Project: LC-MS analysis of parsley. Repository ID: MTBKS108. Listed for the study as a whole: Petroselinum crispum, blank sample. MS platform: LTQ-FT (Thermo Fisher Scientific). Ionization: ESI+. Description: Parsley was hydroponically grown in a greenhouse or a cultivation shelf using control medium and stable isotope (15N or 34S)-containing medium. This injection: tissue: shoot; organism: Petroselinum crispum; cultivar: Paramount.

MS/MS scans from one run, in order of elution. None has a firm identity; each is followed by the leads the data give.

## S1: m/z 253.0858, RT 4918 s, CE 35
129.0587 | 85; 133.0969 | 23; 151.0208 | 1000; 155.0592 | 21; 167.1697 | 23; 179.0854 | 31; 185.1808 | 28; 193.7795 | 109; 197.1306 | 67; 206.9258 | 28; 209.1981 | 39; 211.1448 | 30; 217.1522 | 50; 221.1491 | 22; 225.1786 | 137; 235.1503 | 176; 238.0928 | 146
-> Best ion formula, uncertain: C16H13O3+. This scan alone may not settle the call. Much of the strong signal is not assigned to this ion.

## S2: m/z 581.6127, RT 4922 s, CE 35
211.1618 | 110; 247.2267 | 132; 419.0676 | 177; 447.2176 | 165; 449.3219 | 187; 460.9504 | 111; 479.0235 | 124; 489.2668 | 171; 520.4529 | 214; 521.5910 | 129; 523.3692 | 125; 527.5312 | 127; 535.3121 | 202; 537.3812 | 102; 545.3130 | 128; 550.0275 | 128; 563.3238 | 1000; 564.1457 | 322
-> Losses from the precursor: C2H4O2 to 521.5910.

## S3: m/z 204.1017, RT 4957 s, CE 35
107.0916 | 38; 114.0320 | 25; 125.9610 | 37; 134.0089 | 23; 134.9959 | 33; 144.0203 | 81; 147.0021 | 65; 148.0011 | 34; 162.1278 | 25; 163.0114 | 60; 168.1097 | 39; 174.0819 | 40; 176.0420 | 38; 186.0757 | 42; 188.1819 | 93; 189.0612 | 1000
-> Ion formula C12H14NO2+; adduct and structure open. This scan alone may not settle the call. Much of the strong signal is not assigned to this ion.

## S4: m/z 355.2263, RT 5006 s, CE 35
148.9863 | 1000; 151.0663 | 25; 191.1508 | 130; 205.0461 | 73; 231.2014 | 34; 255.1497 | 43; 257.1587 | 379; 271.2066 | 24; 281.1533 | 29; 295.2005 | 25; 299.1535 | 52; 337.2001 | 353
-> Ion formula C23H31O3+; adduct and structure open. This scan alone may not settle the call. Much of the strong signal is not assigned to this ion.

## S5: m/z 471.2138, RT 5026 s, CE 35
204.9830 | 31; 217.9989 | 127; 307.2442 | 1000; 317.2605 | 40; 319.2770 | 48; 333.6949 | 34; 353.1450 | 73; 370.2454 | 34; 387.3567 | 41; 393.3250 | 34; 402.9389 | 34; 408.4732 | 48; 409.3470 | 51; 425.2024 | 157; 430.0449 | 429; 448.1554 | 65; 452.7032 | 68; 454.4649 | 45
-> Best ion formula, uncertain: C25H36KO6+. Another ion of the same compound would help confirm this.

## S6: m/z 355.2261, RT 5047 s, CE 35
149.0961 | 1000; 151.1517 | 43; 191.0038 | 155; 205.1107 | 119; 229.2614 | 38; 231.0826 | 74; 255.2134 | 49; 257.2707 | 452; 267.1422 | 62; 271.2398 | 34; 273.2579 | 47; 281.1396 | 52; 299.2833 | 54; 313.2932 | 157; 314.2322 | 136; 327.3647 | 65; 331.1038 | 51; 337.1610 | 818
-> Best ion formula, uncertain: C23H31O3+. Much of the strong signal is not assigned to this ion.

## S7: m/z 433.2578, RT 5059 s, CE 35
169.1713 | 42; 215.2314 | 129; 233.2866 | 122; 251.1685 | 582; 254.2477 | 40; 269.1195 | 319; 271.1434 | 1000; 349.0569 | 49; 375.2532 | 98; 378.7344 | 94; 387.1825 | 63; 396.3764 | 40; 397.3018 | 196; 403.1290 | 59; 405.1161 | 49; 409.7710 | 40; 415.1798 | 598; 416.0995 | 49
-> Best ion formula, uncertain: C25H37O6+. Another ion of the same compound would help confirm this. Much of the strong signal is not assigned to this ion.

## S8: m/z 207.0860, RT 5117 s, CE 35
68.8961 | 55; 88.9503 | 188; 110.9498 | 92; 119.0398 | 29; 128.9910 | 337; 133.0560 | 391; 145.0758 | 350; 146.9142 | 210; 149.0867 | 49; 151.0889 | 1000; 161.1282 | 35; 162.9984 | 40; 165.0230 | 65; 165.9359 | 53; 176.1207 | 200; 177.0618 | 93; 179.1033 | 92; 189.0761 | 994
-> Ion formula C8H15O6+; adduct and structure open. This scan alone may not settle the call. Much of the strong signal is not assigned to this ion.

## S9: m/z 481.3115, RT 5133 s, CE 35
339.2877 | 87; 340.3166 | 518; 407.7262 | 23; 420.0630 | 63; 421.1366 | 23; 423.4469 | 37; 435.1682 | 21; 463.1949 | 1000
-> Best ion formula, uncertain: C23H47NO7P+. The selected precursor is its M+1 isotope peak.

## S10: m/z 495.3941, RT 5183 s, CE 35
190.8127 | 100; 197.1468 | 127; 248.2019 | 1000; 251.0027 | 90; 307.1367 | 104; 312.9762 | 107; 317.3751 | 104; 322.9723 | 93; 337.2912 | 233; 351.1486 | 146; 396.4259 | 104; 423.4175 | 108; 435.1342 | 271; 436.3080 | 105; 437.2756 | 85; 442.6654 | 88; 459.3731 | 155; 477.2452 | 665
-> Best ion formula, uncertain: C32H51N2O2+. Another ion of the same compound would help confirm this. Much of the strong signal is not assigned to this ion.

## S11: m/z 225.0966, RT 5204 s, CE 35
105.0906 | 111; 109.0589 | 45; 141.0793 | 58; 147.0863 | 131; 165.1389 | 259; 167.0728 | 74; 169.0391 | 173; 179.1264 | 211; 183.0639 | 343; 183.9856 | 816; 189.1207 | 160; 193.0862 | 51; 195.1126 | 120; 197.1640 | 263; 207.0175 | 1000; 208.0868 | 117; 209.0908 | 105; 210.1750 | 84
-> Losses from the precursor: HCl to 189.1207.

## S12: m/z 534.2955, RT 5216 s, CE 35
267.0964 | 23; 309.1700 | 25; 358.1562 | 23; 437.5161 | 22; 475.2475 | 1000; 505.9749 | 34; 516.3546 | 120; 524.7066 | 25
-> Best ion formula, uncertain: C24H50KNO7P+. Another ion of the same compound would help confirm this.

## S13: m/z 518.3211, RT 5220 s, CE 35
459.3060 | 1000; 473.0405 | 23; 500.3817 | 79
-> Best ion formula, uncertain: C24H50NNaO7P+. Another ion of the same compound would help confirm this.

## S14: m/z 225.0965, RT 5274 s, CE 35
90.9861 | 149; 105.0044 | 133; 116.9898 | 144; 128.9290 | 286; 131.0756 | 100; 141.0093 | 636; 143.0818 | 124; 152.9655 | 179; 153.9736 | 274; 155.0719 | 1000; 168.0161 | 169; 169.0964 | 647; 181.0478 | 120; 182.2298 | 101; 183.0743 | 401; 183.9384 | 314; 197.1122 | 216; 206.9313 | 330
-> Not annotated.

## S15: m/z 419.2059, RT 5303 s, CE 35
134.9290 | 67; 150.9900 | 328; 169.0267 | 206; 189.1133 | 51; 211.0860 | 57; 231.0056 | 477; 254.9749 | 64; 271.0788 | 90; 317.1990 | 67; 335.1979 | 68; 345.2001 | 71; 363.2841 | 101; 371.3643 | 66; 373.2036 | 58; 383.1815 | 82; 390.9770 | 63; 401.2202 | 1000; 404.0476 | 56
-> Best ion formula, uncertain: C23H31O7+. Another ion of the same compound would help confirm this. Much of the strong signal is not assigned to this ion.
